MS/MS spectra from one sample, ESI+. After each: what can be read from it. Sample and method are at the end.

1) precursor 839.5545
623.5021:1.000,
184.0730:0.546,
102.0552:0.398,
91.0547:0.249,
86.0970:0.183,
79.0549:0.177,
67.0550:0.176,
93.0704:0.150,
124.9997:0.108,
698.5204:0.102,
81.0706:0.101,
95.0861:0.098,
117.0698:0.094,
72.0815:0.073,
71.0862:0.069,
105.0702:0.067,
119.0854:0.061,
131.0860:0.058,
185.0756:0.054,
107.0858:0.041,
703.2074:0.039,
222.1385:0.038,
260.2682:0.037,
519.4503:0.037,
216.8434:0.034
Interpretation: Low-mass fragments fit 131.0860 C10H11+, 119.0854 C9H11+, 117.0698 C9H9+, 105.0702 C8H9+, 102.0552 C4H8NO2+, 95.0861 C7H11+, 93.0704 C7H9+, 91.0547 C7H7+, 86.0970 C5H12N+, 81.0706 C6H9+, 79.0549 C6H7+, 72.0815 C4H10N+, 71.0862 C5H11+, 67.0550 C5H7+. Commonly read as 91.0547 (benzyl or tropylium), though other structures fit. RT = 333 s Energy setting: 40.

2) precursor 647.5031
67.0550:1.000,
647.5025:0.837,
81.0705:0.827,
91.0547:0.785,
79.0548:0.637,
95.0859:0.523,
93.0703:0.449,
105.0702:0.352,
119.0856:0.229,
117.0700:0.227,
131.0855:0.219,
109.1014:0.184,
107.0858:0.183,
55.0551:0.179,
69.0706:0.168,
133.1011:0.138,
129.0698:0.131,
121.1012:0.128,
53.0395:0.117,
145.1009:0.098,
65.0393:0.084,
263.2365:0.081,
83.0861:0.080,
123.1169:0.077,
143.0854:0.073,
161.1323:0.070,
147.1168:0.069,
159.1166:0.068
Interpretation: Ion C43H67O4+, likely [M+H-H2O]+ of C43H68O5; structure open. (p = 0.88). RT = 337 s Energy setting: 40.
Peaks:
- 53.0395: C4H5+
- 55.0551: C4H7+
- 65.0393: C5H5+
- 67.0550: C5H7+
- 69.0706: C5H9+
- 79.0548: C6H7+
- 81.0705: C6H9+
- 83.0861: C6H11+
- 91.0547: C7H7+
- 93.0703: C7H9+
- 95.0859: C7H11+
- 105.0702: C8H9+
- 107.0858: C8H11+
- 109.1014: C8H13+
- 117.0700: C9H9+
- 119.0856: C9H11+
- 121.1012: C9H13+
- 123.1169: C9H15+
- 129.0698: C10H9+
- 131.0855: C10H11+
- 133.1011: C10H13+
- 143.0854: C11H11+
- 145.1009: C11H13+
- 147.1168: C11H15+
- 159.1166: C12H15+
- 161.1323: C12H17+
- 263.2365: C18H31O+
- 647.5025: C43H67O4+ (precursor)

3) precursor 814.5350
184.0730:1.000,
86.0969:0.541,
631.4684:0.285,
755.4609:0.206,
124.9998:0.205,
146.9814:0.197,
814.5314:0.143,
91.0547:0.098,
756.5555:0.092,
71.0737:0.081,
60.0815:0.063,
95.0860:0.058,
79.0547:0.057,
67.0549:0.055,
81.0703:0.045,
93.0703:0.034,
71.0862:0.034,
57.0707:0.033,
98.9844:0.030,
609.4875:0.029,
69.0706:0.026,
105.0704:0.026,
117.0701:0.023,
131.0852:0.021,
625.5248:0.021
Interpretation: Best ion formula, uncertain: C45H78NNaO8P+. Class: Glycerophospholipids. (p = 0.67). RT = 335 s Energy setting: 40.
Peaks:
- 60.0815: C3H10N+
- 67.0549: C5H7+
- 79.0547: C6H7+
- 81.0703: C6H9+
- 86.0969: C5H12N+
- 91.0547: C7H7+
- 95.0860: C7H11+
- 146.9814: C2H5NaO4P+
- 755.4609: C42H69NaO8P+
- 814.5314: C45H78NNaO8P+ (precursor)

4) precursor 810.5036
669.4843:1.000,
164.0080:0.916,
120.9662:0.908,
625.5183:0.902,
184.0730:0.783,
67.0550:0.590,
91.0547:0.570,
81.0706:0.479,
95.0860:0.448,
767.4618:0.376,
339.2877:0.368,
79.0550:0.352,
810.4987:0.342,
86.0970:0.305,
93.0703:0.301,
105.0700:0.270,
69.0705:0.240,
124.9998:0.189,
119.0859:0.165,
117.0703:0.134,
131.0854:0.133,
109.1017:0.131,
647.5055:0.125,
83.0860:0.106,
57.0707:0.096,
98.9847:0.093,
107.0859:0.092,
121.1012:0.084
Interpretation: Best ion formula, uncertain: C45H74NNaO8P+. Class: Glycerophospholipids. (p = 0.75). RT = 334 s Energy setting: 40.
Peaks:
- 57.0707: C4H9+
- 67.0550: C5H7+
- 69.0705: C5H9+
- 79.0550: C6H7+
- 81.0706: C6H9+
- 83.0860: C6H11+
- 86.0970: C5H12N+
- 91.0547: C7H7+
- 93.0703: C7H9+
- 95.0860: C7H11+
- 105.0700: C8H9+
- 107.0859: C8H11+
- 109.1017: C8H13+
- 117.0703: C9H9+
- 119.0859: C9H11+
- 121.1012: C9H13+
- 131.0854: C10H11+
- 164.0080: C2H8NNaO4P+
- 339.2877: C19H40NaO3+
- 767.4618: C43H69NaO8P+
- 810.4987: C45H74NNaO8P+ (precursor)

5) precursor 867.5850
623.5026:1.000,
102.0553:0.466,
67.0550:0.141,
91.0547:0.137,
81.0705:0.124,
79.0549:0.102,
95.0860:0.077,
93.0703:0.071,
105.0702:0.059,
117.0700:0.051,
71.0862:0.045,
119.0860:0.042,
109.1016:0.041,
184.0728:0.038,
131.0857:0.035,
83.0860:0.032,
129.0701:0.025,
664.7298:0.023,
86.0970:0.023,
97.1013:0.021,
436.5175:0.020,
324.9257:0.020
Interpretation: Likely the lipid PS 41:6 (C47H80NO10P, [M+NH4]+). (p = 0.72). RT = 333 s Energy setting: 40.
Peaks:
- 67.0550: C5H7+
- 71.0862: C5H11+
- 79.0549: C6H7+
- 81.0705: C6H9+
- 91.0547: C7H7+
- 93.0703: C7H9+
- 95.0860: C7H11+
- 102.0553: C4H8NO2+
- 105.0702: C8H9+
- 109.1016: C8H13+
- 117.0700: C9H9+
- 119.0860: C9H11+

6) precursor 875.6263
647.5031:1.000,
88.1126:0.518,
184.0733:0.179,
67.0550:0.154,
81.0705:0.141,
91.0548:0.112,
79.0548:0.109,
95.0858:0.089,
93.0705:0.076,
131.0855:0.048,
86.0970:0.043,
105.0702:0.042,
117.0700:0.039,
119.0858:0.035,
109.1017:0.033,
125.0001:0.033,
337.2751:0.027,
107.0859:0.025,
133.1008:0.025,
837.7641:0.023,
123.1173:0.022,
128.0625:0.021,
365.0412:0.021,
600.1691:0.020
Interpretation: Best ion formula, uncertain: C50H88N2O8P+. RT = 337 s Energy setting: 40.
Peaks:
- 67.0550: C5H7+
- 79.0548: C6H7+
- 81.0705: C6H9+
- 86.0970: C5H12N+
- 88.1126: C5H14N+
- 91.0548: C7H7+
- 93.0705: C7H9+
- 95.0858: C7H11+
- 105.0702: C8H9+
- 131.0855: C10H11+
- 184.0733: C5H15NO4P+

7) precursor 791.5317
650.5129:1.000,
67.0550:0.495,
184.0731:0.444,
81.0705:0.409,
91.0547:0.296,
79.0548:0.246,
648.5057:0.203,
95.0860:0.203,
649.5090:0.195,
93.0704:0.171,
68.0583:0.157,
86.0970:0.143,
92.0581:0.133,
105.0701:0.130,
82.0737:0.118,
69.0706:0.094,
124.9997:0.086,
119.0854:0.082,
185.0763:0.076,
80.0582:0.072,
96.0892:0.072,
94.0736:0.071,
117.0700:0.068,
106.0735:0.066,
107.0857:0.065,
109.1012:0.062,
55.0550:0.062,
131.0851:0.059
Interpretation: Best ion formula, uncertain: C44H76N2O8P+. This ion alone may not settle the call. (p = 0.89). RT = 336 s Energy setting: 40.
Peaks:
- 55.0550: C4H7+
- 67.0550: C5H7+
- 69.0706: C5H9+
- 79.0548: C6H7+
- 81.0705: C6H9+
- 86.0970: C5H12N+
- 91.0547: C7H7+
- 93.0704: C7H9+
- 95.0860: C7H11+
- 105.0701: C8H9+
- 107.0857: C8H11+
- 109.1012: C8H13+
- 117.0700: C9H9+
- 119.0854: C9H11+
- 124.9997: C2H6O4P+
- 131.0851: C10H11+
- 184.0731: C5H15NO4P+

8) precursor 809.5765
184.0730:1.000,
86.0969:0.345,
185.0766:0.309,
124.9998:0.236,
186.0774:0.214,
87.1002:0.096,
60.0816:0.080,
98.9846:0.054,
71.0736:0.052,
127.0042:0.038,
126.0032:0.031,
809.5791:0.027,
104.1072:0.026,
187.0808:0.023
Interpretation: Best ion formula, uncertain: C45H82N2O8P+. RT = 337 s Energy setting: 40.
Peaks:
- 60.0816: C3H10N+
- 86.0969: C5H12N+
- 98.9846: H4O4P+
- 124.9998: C2H6O4P+
- 184.0730: C5H15NO4P+
- 809.5791: C45H82N2O8P+ (precursor)

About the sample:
Source: Mus musculus
MS platform: Thermo Q Exactive Plus Orbitrap
Method: positive ion mode, reversed phase C18
Time: 2 weeks post-surgery
Treatment: sham surgery (control)
Material: heart
Genotype: Fgf21 floxed control (wild type)
Sample: surgery: Sham
Data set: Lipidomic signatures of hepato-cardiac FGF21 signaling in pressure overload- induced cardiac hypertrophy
